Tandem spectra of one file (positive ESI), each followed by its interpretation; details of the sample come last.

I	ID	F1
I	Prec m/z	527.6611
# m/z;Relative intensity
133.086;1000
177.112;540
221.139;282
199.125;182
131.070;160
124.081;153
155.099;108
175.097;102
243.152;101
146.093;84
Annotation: Fragments with one fitting formula: 133.086 C6H13O3+, 131.070 C6H11O3+. Possible markers: 133.086 (polyethylene glycol unit). No confident formula. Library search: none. It comes off at 4.5 min.

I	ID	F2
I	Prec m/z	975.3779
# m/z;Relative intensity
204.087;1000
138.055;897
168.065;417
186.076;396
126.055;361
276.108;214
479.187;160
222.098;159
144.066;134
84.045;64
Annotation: [M+H]+ of C38H62N4O25; a weak lead is CC(=O)NC1C(O)OC(CO)C(OC2OC(CO)C(OC3OC(CO)C(OC4OC(CO)C(O)C(OC(C)C(=O)O)C4NC(C)=O)C(O)C3NC(C)=O)C(OC(C)C(=O)O)C2NC(C)=O)C1O or something close to it. Likely class: Organooxygen compounds. Confidence 0.51. It comes off at 2.2 min.
Peak assignments: 276.108 C11H18NO7+; 222.098 C8H16NO6+; 204.087 C8H14NO5+; 186.076 C8H12NO4+; 168.065 C8H10NO3+; 144.066 C6H10NO3+; 138.055 C7H8NO2+; 126.055 C6H8NO2+; 84.045 C4H6NO+
Structure candidates for C38H62N4O25 [M+H]+, most likely first: CC(=O)NC1C(O)OC(CO)C(OC2OC(CO)C(OC3OC(CO)C(OC4OC(CO)C(O)C(OC(C)C(=O)O)C4NC(C)=O)C(O)C3NC(C)=O)C(OC(C)C(=O)O)C2NC(C)=O)C1O (0.25); opyranose, CC(=O)NC1C(OC2C(CO)OC(OC3C(CO)OC(OC4C(CO)OC(O)C(NC(C)=O)C4OC(C)C(=O)O)C(NC(C)=O)C3O)C(NC(C)=O)C2OC(C)C(=O)O)OC(CO)C(O)C1O (0.20); CC(=O)NC1C(O)OC(CO)C(OC2OC(CO)C(OC3OC(CO)C(OC4OC(CO)C(O)C(OC(=O)C(C)O)C4NC(C)=O)C(O)C3NC(C)=O)C(OC(=O)C(C)O)C2NC(C)=O)C1O (0.09); something else (0.46)

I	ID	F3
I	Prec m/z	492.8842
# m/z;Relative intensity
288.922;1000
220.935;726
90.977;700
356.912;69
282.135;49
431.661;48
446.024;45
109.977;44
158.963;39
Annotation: Likely inorganic or metal-containing ion. Confidence 0.80. It comes off at 0.8 min.

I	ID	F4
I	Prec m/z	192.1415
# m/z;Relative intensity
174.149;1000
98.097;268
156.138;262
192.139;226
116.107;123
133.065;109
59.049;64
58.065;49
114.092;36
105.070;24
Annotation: Fragments with one fitting formula: 116.107 C6H14NO+, 59.049 C3H7O+. No confident formula. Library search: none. It comes off at 1.0 min.

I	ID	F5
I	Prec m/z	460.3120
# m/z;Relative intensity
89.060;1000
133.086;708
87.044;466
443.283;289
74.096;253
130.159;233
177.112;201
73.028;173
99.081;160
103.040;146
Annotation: Ion formula C20H46NO10+; adduct and structure open. Likely class: Organooxygen compounds. This scan alone may not settle the call. Confidence 0.95. It comes off at 3.9 min.
Peak assignments: 177.112 C8H17O4+; 133.086 C6H13O3+; 103.040 C4H7O3+; 99.081 C6H11O+; 89.060 C4H9O2+; 87.044 C4H7O2+; 73.028 C3H5O2+

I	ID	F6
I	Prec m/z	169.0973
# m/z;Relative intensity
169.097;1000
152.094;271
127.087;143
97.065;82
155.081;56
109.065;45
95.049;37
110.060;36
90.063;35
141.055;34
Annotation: Likely formula C8H12N2O2 ([M+H]+, ion C8H13N2O2+). Confidence 0.88. It comes off at 2.2 min.
Peak assignments: 169.097 precursor; 155.081 C7H11N2O2+ (loss of CH2); 152.094 C8H12N2O+•; 127.087 C6H11N2O+ (loss of C2H2O); 110.060 C6H8NO+ (loss of C2H5NO); 109.065 C7H9O+ (loss of CH4N2O); 97.065 C6H9O+ (loss of C2H4N2O); 95.049 C6H7O+ (loss of C2H6N2O)
Structure candidates for C8H12N2O2 [M+H]+, most likely first: 2,3,5,6-tetramethyl-4-oxidopyrazin-1-ium 1-oxide, Cc1c(C)[n+](=O)c(C)c(C)n1[O-] (0.18); 6-ethyl-4-methoxy-2-methyl-1-oxidopyrimidin-1-ium, CCc1cc(OC)nc(C)[n+]1[O-] (0.03); something else (0.79)

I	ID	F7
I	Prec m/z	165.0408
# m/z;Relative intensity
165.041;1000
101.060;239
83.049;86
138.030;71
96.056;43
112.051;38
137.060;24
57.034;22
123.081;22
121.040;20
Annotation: Ion formula C6H5N4O2+; adduct and structure open. It comes off at 2.1 min.

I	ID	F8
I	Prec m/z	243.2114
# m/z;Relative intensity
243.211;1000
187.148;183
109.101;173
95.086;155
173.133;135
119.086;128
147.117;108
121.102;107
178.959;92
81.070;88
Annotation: Tentative composition C18H27+. Confidence 0.84. It comes off at 5.1 min.
Peak assignments: 243.211 precursor; 187.148 C14H19+ (loss of C4H8); 173.133 C13H17+ (loss of C5H10); 147.117 C11H15+ (loss of C7H12); 121.102 C9H13+; 119.086 C9H11+; 109.101 C8H13+; 95.086 C7H11+; 81.070 C6H9+

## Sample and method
Species named by the depositors: Cyanobacteria
Mass spectrometer: Q Exactive
Study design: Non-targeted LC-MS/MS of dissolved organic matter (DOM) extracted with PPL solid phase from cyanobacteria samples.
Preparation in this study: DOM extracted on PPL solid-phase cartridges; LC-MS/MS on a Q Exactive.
Extract: PPL solid phase extraction
Material: dissolved organic matter PPL extract
Title: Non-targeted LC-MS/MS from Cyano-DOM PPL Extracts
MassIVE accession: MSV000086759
